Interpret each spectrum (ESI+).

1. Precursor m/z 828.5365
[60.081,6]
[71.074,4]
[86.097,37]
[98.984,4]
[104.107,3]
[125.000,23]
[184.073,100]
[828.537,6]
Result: Ion formula probably C44H79NO11P+. RT 197 s.
Peak assignments: 828.537 C44H79NO11P+ precursor; 184.073 C5H15NO4P+; 125.000 C2H6O4P+; 86.097 C5H12N+; 60.081 C3H10N+

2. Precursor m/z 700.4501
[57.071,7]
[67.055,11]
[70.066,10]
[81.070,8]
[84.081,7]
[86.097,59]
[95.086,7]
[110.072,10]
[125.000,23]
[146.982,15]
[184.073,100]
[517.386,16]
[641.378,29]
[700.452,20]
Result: Composition C35H68NNaO9P+; not identified further. Likely class: Glycerophospholipids. A better scan would help confirm this. RT 193 s.
Peak assignments: 700.452 C35H68NNaO9P+ precursor; 641.378 C32H59NaO9P+ (C3H9N lost); 517.386 C30H54NaO5+; 146.982 C2H5NaO4P+; 95.086 C7H11+; 86.097 C5H12N+; 84.081 C5H10N+; 81.070 C6H9+; 70.066 C4H8N+; 67.055 C5H7+; 57.071 C4H9+

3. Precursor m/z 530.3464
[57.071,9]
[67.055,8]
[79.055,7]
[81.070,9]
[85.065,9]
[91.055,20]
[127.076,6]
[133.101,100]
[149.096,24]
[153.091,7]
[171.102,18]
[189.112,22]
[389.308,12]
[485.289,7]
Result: Ion C31H48NO6+, likely [M+NH4]+ of C31H44O6; structure open. Likely class: Benzene and substituted derivatives. RT 189 s.
Peak assignments: 485.289 C29H41O6+ (C2H7N lost); 389.308 C28H39N+•; 189.112 C9H17O4+; 171.102 C9H15O3+; 153.091 C9H13O2+; 149.096 C10H13O+; 133.101 C10H13+; 127.076 C7H11O2+; 91.055 C7H7+; 85.065 C5H9O+; 81.070 C6H9+; 79.055 C6H7+; 67.055 C5H7+; 57.071 C4H9+

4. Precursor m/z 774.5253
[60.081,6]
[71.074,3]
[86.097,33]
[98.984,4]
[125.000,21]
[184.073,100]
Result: Fragments with one fitting formula: 86.097 C5H12N+, 60.081 C3H10N+. RT 192 s.

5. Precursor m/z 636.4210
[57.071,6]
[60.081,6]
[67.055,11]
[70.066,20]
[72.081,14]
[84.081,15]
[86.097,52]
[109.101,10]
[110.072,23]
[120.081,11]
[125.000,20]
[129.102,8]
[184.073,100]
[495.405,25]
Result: Ion formula probably C32H63NO9P+. RT 192 s.
Peak assignments: 495.405 C30H55O5+; 184.073 C5H15NO4P+; 125.000 C2H6O4P+; 120.081 C8H10N+; 109.101 C8H13+; 86.097 C5H12N+; 84.081 C5H10N+; 72.081 C4H10N+; 70.066 C4H8N+; 67.055 C5H7+; 60.081 C3H10N+; 57.071 C4H9+

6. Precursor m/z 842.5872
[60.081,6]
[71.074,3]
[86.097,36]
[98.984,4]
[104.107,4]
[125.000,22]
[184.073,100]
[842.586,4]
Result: Tentatively the lipid PC 38:4;O2 (C46H84NO10P, [M+H]+). RT 195 s.
Peak assignments: 842.586 C46H85NO10P+ precursor; 184.073 C5H15NO4P+; 125.000 C2H6O4P+; 86.097 C5H12N+; 60.081 C3H10N+

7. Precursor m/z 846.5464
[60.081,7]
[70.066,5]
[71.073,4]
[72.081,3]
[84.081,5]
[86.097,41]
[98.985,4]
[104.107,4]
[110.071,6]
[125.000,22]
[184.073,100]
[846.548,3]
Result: Tentatively the lipid PC 36:4;O4 (C44H80NO12P, [M+H]+). RT 193 s.
Peak assignments: 846.548 C44H81NO12P+ precursor; 184.073 C5H15NO4P+; 125.000 C2H6O4P+; 98.985 H4O4P+; 86.097 C5H12N+; 84.081 C5H10N+; 70.066 C4H8N+; 60.081 C3H10N+

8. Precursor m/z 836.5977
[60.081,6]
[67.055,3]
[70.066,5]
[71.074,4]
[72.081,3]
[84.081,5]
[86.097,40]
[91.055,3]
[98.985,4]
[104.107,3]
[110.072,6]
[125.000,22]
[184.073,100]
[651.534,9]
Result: Fragments with one fitting formula: 110.072 C5H8N3+, 86.097 C5H12N+, 60.081 C3H10N+. RT 191 s.

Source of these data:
Species: Golden Syrian hamster
Instrument: Q Exactive Plus
Preparation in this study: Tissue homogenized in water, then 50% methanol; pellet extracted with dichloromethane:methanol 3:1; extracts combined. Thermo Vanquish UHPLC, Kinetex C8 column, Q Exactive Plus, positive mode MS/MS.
Sample: material: spleen; health: infected with Leishmania donovani; method: C8 column, positive mode, Q Exactive Plus; treatment: antibiotics
Data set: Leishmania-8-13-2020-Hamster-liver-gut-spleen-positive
